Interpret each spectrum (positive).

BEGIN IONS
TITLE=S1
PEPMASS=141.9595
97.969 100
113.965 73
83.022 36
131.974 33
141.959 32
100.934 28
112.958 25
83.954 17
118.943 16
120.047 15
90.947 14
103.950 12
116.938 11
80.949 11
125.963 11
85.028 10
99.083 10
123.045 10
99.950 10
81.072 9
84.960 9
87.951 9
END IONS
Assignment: Reads as inorganic or metal-containing ion. Observed at 2.3 min.

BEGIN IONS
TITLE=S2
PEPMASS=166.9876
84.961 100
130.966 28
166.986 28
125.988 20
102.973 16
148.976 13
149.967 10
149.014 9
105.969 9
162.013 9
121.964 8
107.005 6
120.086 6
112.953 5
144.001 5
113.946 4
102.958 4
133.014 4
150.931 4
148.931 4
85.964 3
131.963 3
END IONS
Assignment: Reads as inorganic or metal-containing ion. Observed at 2.3 min.

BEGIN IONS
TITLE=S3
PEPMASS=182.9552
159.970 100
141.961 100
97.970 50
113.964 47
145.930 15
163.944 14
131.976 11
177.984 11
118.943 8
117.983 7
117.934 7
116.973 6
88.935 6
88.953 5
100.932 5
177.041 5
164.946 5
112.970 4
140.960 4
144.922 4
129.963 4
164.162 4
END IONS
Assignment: Reads as inorganic or metal-containing ion. Observed at 2.4 min.

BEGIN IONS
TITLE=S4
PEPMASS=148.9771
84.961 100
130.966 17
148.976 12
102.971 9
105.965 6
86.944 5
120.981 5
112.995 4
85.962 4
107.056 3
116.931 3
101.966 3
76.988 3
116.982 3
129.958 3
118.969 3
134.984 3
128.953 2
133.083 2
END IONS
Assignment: Reads as iron adduct ion (FeC2H7NO3+). Observed at 2.4 min.

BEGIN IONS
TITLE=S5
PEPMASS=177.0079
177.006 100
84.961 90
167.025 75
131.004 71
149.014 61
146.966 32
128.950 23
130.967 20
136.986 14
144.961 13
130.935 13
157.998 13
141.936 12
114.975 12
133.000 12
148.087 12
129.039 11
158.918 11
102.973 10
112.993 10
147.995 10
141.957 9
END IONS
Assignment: Reads as iron adduct ion (FeC4H11NO3+). Observed at 2.4 min.

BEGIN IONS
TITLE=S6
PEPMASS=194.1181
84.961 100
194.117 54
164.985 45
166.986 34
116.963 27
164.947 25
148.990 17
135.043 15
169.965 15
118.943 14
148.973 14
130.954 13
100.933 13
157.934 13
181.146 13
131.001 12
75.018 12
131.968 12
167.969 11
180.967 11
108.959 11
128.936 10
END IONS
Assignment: No formula scored well. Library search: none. Observed at 2.5 min.

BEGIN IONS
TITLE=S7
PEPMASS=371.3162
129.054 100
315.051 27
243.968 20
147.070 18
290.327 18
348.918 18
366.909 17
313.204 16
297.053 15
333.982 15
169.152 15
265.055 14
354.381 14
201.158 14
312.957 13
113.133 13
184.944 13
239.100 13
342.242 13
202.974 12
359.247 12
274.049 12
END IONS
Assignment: Tentative composition C22H43O4+. Some main peaks are unassigned, so the spectrum may be mixed. Observed at 2.5 min.

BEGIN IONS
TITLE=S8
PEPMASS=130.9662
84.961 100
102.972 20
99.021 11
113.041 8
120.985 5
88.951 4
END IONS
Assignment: Neutral losses: CO to 102.972, CH2O2 to 84.961. No formula scored well. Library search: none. Observed at 2.6 min.

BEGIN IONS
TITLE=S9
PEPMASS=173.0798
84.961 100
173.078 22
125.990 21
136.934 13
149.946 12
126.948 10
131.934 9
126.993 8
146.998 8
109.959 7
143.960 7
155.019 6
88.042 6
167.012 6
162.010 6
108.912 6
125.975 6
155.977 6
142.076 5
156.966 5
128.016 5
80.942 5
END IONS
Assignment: Reads as inorganic or metal-containing ion. This scan alone may not settle the call. Observed at 2.7 min.

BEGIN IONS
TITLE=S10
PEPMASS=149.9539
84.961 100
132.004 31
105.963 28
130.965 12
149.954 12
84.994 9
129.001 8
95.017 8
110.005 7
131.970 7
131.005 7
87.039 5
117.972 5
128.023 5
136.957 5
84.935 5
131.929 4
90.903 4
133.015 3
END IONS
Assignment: Reads as inorganic or metal-containing ion. Observed at 2.7 min.

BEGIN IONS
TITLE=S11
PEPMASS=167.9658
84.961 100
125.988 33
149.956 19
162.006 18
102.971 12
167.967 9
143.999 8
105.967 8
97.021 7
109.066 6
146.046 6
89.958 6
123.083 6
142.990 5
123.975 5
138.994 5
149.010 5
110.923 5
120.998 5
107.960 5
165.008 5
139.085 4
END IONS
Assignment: Neutral losses: H2O to 149.956. No formula scored well. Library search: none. Observed at 2.8 min.

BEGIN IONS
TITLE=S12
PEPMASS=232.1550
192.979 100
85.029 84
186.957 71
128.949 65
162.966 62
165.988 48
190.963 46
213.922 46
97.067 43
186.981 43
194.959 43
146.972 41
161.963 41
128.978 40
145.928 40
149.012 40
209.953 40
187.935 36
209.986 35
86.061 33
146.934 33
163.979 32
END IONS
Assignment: No formula scored well. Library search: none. Observed at 2.8 min.

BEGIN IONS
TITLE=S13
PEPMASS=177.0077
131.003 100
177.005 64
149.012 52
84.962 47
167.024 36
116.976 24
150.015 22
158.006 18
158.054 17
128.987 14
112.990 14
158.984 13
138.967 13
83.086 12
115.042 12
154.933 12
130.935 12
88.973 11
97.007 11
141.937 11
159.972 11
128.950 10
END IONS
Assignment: Reads as iron adduct ion (FeC4H11NO3+). This scan alone may not settle the call. Observed at 2.8 min.

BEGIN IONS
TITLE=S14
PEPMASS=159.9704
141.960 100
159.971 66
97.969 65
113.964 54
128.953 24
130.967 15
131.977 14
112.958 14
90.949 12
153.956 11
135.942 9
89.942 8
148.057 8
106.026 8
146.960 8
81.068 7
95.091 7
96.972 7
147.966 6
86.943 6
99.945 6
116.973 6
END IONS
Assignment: Reads as inorganic or metal-containing ion. Observed at 2.8 min.

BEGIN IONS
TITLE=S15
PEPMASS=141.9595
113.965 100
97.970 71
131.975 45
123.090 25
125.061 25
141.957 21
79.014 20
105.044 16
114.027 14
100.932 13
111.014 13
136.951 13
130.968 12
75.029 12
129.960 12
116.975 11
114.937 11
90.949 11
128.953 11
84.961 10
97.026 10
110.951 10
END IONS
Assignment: Tentative composition C4NO3S+. Some main peaks are unassigned, so the spectrum may be mixed. Observed at 2.8 min.

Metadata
Source: Mus musculus
Instrument: maXis 4G
Preparation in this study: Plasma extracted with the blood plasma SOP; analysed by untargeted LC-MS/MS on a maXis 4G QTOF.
This injection: group: specific-pathogen-free mouse
Dataset: Nobel twin study blood plasma
Keywords: blood, serum, twins, NAFLD, Cirrhosis
